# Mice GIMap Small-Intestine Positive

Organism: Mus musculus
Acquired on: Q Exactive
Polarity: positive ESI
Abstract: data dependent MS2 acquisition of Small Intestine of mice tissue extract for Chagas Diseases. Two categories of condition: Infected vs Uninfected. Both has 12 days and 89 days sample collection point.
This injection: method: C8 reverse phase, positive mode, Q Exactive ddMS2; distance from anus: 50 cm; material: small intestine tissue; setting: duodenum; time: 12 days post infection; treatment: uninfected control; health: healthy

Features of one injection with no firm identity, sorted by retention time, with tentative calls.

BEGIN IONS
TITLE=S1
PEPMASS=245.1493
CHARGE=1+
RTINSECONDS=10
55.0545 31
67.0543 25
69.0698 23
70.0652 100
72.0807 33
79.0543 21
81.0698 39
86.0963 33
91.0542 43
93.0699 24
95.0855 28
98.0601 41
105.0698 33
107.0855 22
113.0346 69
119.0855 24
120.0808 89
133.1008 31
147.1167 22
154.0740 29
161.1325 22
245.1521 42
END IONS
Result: Composition C11H21N2O4+; not identified further. A better scan would help confirm this.
Peaks:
m/z 245.1521 precursor
m/z 154.0740 C7H10N2O2+•
m/z 133.1008 C10H13+
m/z 120.0808 C8H10N+
m/z 119.0855 C9H11+
m/z 113.0346 C4H5N2O2+
m/z 107.0855 C8H11+
m/z 105.0698 C8H9+
m/z 98.0601 C5H8NO+
m/z 95.0855 C7H11+
m/z 93.0699 C7H9+
m/z 91.0542 C7H7+
m/z 86.0963 C5H12N+
m/z 81.0698 C6H9+
m/z 79.0543 C6H7+
m/z 72.0807 C4H10N+
m/z 70.0652 C4H8N+
m/z 69.0698 C5H9+
m/z 67.0543 C5H7+
m/z 55.0545 C4H7+

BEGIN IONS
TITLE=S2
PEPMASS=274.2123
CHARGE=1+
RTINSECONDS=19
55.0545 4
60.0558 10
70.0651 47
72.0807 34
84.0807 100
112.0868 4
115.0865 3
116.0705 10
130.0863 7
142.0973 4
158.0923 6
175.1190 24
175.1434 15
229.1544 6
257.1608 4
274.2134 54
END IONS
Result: Best ion formula, uncertain: C13H28N3O3+. The call may need more than this one scan.
Chance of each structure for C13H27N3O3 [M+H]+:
11% CC(C)C(NC(=O)C(N)CCCCN(C)C)C(=O)O (in silico)
89% not listed
Peaks:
m/z 274.2134 precursor
m/z 229.1544 C11H21N2O3+ (C2H7N lost)
m/z 175.1434 C8H19N2O2+ (C5H9NO lost)
m/z 158.0923 C6H12N3O2+
m/z 142.0973 C6H12N3O+
m/z 130.0863 C6H12NO2+
m/z 116.0705 C5H10NO2+
m/z 112.0868 C5H10N3+
m/z 84.0807 C5H10N+
m/z 72.0807 C4H10N+
m/z 70.0651 C4H8N+

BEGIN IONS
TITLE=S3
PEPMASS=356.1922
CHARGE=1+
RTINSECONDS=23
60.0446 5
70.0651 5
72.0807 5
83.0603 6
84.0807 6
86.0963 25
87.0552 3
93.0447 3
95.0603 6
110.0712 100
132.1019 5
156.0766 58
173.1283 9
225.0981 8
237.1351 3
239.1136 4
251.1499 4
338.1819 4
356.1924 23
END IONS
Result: [M+H]+ of C15H25N5O5; a weak lead is CC(C)CC(NC(=O)C(N)CO)C(=O)NC(Cc1cnc[nH]1)C(=O)O or something close to it.
Peaks:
m/z 356.1924 precursor
m/z 251.1499 C12H19N4O2+
m/z 225.0981 C9H13N4O3+
m/z 173.1283 C8H17N2O2+
m/z 156.0766 C6H10N3O2+
m/z 132.1019 C6H14NO2+
m/z 110.0712 C5H8N3+
m/z 95.0603 C5H7N2+
m/z 86.0963 C5H12N+
m/z 84.0807 C5H10N+
m/z 83.0603 C4H7N2+
m/z 72.0807 C4H10N+
m/z 70.0651 C4H8N+
m/z 60.0446 C2H6NO+

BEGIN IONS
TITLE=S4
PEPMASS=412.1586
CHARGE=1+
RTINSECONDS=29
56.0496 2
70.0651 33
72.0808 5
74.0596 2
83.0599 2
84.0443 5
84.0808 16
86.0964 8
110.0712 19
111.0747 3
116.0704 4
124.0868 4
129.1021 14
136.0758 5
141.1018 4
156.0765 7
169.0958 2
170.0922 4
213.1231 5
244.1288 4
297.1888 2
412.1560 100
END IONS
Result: Fragments with one fitting formula: 170.0922 C7H12N3O2+, 156.0765 C6H10N3O2+, 141.1018 C7H13N2O+, 136.0758 C8H10NO+, 129.1021 C6H13N2O+, 124.0868 C6H10N3+, 116.0704 C5H10NO2+, 110.0712 C5H8N3+, 86.0964 C5H12N+, 84.0808 C5H10N+, 84.0443 C4H6NO+, 83.0599 C4H7N2+, 74.0596 C3H8NO+, 72.0808 C4H10N+, 70.0651 C4H8N+, 56.0496 C3H6N+.

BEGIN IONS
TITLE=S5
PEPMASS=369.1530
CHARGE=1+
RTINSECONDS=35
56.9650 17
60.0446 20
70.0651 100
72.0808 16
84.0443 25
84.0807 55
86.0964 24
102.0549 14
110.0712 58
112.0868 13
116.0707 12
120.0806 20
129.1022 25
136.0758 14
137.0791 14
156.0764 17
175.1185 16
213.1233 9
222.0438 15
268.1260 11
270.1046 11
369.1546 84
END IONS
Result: Fragments with one fitting formula: 156.0764 C6H10N3O2+, 136.0758 C8H10NO+, 129.1022 C6H13N2O+, 120.0806 C8H10N+, 116.0707 C5H10NO2+, 112.0868 C5H10N3+, 110.0712 C5H8N3+, 102.0549 C4H8NO2+, 86.0964 C5H12N+, 84.0807 C5H10N+, 84.0443 C4H6NO+, 72.0808 C4H10N+, 70.0651 C4H8N+, 60.0446 C2H6NO+.

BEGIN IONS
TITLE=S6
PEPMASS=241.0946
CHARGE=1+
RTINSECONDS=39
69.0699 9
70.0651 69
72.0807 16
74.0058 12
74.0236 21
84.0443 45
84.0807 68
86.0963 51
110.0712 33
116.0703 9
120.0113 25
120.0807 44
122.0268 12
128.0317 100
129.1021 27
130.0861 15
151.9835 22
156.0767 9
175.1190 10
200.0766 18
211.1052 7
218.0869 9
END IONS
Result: C9H18KN2O3+; most likely C9H18N2O3 as [M+K]+. No structure assigned. Another ion of the same compound would help confirm this.
Peaks:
m/z 130.0861 C6H12NO2+
m/z 129.1021 C6H13N2O+
m/z 120.0807 C8H10N+
m/z 116.0703 C5H10NO2+
m/z 86.0963 C5H12N+
m/z 84.0807 C5H10N+
m/z 84.0443 C4H6NO+
m/z 74.0236 C2H4NO2+
m/z 72.0807 C4H10N+
m/z 70.0651 C4H8N+
m/z 69.0699 C5H9+

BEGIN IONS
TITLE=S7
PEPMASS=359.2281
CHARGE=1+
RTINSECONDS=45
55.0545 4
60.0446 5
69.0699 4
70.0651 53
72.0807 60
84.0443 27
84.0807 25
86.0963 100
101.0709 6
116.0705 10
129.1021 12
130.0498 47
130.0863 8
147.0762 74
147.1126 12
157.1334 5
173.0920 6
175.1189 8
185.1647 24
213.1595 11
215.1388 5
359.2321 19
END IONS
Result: [M+H]+ of C16H30N4O5; a weak lead is Leu-Val-Gln, CC(C)CC(N)C(=O)NC(C(=O)NC(CCC(N)=O)C(=O)O)C(C)C or something close to it. Class: Polypeptides.
Peaks:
m/z 359.2321 precursor
m/z 215.1388 C10H19N2O3+
m/z 213.1595 C11H21N2O2+
m/z 185.1647 C10H21N2O+
m/z 175.1189 C6H15N4O2+
m/z 173.0920 C7H13N2O3+
m/z 157.1334 C8H17N2O+
m/z 147.1126 C6H15N2O2+
m/z 147.0762 C5H11N2O3+
m/z 130.0863 C6H12NO2+
m/z 130.0498 C5H8NO3+
m/z 129.1021 C6H13N2O+
m/z 116.0705 C5H10NO2+
m/z 101.0709 C4H9N2O+
m/z 86.0963 C5H12N+
m/z 84.0807 C5H10N+
m/z 84.0443 C4H6NO+
m/z 72.0807 C4H10N+
m/z 70.0651 C4H8N+
m/z 69.0699 C5H9+
m/z 60.0446 C2H6NO+
m/z 55.0545 C4H7+

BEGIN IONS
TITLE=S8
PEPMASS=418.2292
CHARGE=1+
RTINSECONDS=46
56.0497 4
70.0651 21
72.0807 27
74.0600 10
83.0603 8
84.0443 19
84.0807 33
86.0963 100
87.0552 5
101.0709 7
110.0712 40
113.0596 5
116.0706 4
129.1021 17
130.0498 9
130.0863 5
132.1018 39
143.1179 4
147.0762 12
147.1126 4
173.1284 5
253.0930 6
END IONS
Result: C17H32N5O7+; most likely C17H31N5O7 as [M+H]+. No structure assigned. A better scan would help confirm this.
Chance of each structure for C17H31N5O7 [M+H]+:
13% CC(C)CC(NC(=O)C(CCC(N)=O)NC(=O)C(N)CO)C(=O)NC(C)C(=O)O (in silico)
87% not listed
Peaks:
m/z 173.1284 C8H17N2O2+
m/z 147.1126 C6H15N2O2+
m/z 147.0762 C5H11N2O3+
m/z 143.1179 C7H15N2O+
m/z 132.1018 C6H14NO2+
m/z 130.0863 C6H12NO2+
m/z 130.0498 C5H8NO3+
m/z 129.1021 C6H13N2O+
m/z 113.0596 C6H9O2+
m/z 110.0712 C5H8N3+
m/z 101.0709 C4H9N2O+
m/z 87.0552 C3H7N2O+
m/z 86.0963 C5H12N+
m/z 84.0807 C5H10N+
m/z 84.0443 C4H6NO+
m/z 83.0603 C4H7N2+
m/z 74.0600 C3H8NO+
m/z 72.0807 C4H10N+
m/z 70.0651 C4H8N+
m/z 56.0497 C3H6N+

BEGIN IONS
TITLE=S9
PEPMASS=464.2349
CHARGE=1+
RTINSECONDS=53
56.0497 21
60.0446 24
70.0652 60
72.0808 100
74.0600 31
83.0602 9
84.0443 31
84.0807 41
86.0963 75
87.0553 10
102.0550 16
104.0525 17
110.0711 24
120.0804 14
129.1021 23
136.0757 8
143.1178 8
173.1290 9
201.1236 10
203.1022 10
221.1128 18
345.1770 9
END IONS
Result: Best ion formula, uncertain: C18H34N5O9+. Another ion of the same compound would help confirm this.
Peaks:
m/z 345.1770 C14H25N4O6+
m/z 221.1128 C8H17N2O5+
m/z 203.1022 C8H15N2O4+
m/z 201.1236 C9H17N2O3+
m/z 173.1290 C8H17N2O2+
m/z 143.1178 C7H15N2O+
m/z 136.0757 C8H10NO+
m/z 129.1021 C6H13N2O+
m/z 120.0804 C8H10N+
m/z 110.0711 C5H8N3+
m/z 102.0550 C4H8NO2+
m/z 87.0553 C3H7N2O+
m/z 86.0963 C5H12N+
m/z 84.0807 C5H10N+
m/z 84.0443 C4H6NO+
m/z 83.0602 C4H7N2+
m/z 74.0600 C3H8NO+
m/z 72.0808 C4H10N+
m/z 70.0652 C4H8N+
m/z 60.0446 C2H6NO+
m/z 56.0497 C3H6N+

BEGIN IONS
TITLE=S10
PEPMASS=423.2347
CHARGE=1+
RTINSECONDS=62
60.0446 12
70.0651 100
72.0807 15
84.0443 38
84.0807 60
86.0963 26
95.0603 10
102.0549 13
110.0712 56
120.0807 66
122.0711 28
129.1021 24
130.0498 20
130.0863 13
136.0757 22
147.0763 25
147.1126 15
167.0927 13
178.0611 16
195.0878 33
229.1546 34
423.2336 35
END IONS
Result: Fragments with one fitting formula: 167.0927 C7H11N4O+, 147.1126 C6H15N2O2+, 147.0763 C5H11N2O3+, 136.0757 C8H10NO+, 130.0863 C6H12NO2+, 130.0498 C5H8NO3+, 129.1021 C6H13N2O+, 122.0711 C6H8N3+, 120.0807 C8H10N+, 110.0712 C5H8N3+, 102.0549 C4H8NO2+, 95.0603 C5H7N2+, 86.0963 C5H12N+, 84.0807 C5H10N+, 84.0443 C4H6NO+, 72.0807 C4H10N+, 70.0651 C4H8N+, 60.0446 C2H6NO+. Tentative formulas, best first: C19H31N6O5+ (score 0.17, explains 100%).

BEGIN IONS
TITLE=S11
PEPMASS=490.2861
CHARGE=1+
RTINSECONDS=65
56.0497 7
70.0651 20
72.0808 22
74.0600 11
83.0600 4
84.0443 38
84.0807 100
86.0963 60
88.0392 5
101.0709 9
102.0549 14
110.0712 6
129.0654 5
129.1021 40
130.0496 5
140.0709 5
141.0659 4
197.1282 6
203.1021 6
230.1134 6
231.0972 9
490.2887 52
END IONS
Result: Best ion formula, uncertain: C21H40N5O8+.
Peaks:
m/z 490.2887 precursor
m/z 231.0972 C9H15N2O5+
m/z 230.1134 C9H16N3O4+
m/z 203.1021 C8H15N2O4+
m/z 197.1282 C10H17N2O2+
m/z 141.0659 C6H9N2O2+
m/z 140.0709 C7H10NO2+
m/z 130.0496 C5H8NO3+
m/z 129.1021 C6H13N2O+
m/z 129.0654 C5H9N2O2+
m/z 110.0712 C5H8N3+
m/z 102.0549 C4H8NO2+
m/z 101.0709 C4H9N2O+
m/z 88.0392 C3H6NO2+
m/z 86.0963 C5H12N+
m/z 84.0807 C5H10N+
m/z 84.0443 C4H6NO+
m/z 83.0600 C4H7N2+
m/z 74.0600 C3H8NO+
m/z 72.0808 C4H10N+
m/z 70.0651 C4H8N+
m/z 56.0497 C3H6N+

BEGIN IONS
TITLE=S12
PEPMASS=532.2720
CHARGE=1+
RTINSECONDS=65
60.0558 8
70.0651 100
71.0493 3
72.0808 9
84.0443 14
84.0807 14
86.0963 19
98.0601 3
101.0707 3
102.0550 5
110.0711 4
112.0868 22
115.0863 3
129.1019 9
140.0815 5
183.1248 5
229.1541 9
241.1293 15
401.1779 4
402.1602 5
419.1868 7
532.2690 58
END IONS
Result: Fragments with one fitting formula: 140.0815 C6H10N3O+, 129.1019 C6H13N2O+, 112.0868 C5H10N3+, 86.0963 C5H12N+, 84.0807 C5H10N+, 84.0443 C4H6NO+, 72.0808 C4H10N+, 70.0651 C4H8N+.

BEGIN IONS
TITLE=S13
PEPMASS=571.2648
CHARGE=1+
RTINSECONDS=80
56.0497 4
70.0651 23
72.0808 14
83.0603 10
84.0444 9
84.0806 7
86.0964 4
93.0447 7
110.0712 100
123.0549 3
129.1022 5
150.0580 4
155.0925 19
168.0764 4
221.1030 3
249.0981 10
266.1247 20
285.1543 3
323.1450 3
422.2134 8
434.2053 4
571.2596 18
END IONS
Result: [M+H]+ of C23H38N8O7S; a weak lead is CSCCC(NC(=O)C(NC(=O)CNC(=O)C(CCC(N)=O)NC(=O)C(N)Cc1cnc[nH]1)C(C)C)C(=O)O or something close to it. Class: Polypeptides.
Chance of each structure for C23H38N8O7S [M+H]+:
63% CSCCC(NC(=O)C(NC(=O)CNC(=O)C(CCC(N)=O)NC(=O)C(N)Cc1cnc[nH]1)C(C)C)C(=O)O
37% not listed
Peaks:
m/z 571.2596 precursor
m/z 434.2053 C17H32N5O6S+
m/z 266.1247 C11H16N5O3+
m/z 249.0981 C11H13N4O3+
m/z 155.0925 C6H11N4O+
m/z 150.0580 C5H12NO2S+
m/z 129.1022 C6H13N2O+
m/z 110.0712 C5H8N3+
m/z 93.0447 C5H5N2+
m/z 86.0964 C5H12N+
m/z 84.0806 C5H10N+
m/z 84.0444 C4H6NO+
m/z 83.0603 C4H7N2+
m/z 72.0808 C4H10N+
m/z 70.0651 C4H8N+

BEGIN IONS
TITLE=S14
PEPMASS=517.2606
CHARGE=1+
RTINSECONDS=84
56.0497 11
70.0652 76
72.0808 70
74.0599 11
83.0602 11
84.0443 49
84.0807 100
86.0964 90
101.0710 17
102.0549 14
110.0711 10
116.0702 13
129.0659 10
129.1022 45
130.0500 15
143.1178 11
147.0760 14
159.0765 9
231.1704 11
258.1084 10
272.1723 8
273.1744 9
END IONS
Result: Best ion formula, uncertain: C21H37N6O9+. The call may need more than this one scan.
Peaks:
m/z 272.1723 C11H22N5O3+
m/z 258.1084 C10H16N3O5+
m/z 231.1704 C11H23N2O3+
m/z 159.0765 C6H11N2O3+
m/z 147.0760 C5H11N2O3+
m/z 143.1178 C7H15N2O+
m/z 130.0500 C5H8NO3+
m/z 129.1022 C6H13N2O+
m/z 129.0659 C5H9N2O2+
m/z 116.0702 C5H10NO2+
m/z 110.0711 C5H8N3+
m/z 102.0549 C4H8NO2+
m/z 101.0710 C4H9N2O+
m/z 86.0964 C5H12N+
m/z 84.0807 C5H10N+
m/z 84.0443 C4H6NO+
m/z 83.0602 C4H7N2+
m/z 74.0599 C3H8NO+
m/z 72.0808 C4H10N+
m/z 70.0652 C4H8N+
m/z 56.0497 C3H6N+

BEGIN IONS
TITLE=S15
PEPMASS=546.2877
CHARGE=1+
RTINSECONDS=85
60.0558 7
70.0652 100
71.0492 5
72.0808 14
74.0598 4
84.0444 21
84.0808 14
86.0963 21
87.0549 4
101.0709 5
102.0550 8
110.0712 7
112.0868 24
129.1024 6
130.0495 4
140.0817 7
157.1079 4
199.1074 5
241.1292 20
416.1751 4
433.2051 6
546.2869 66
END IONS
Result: C22H40N7O9+; most likely C22H39N7O9 as [M+H]+. No structure assigned. A better scan would help confirm this.
Peaks:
m/z 546.2869 precursor
m/z 241.1292 C10H17N4O3+
m/z 199.1074 C9H15N2O3+
m/z 140.0817 C6H10N3O+
m/z 129.1024 C6H13N2O+
m/z 112.0868 C5H10N3+
m/z 110.0712 C5H8N3+
m/z 102.0550 C4H8NO2+
m/z 101.0709 C4H9N2O+
m/z 86.0963 C5H12N+
m/z 84.0808 C5H10N+
m/z 84.0444 C4H6NO+
m/z 72.0808 C4H10N+
m/z 71.0492 C4H7O+
m/z 70.0652 C4H8N+
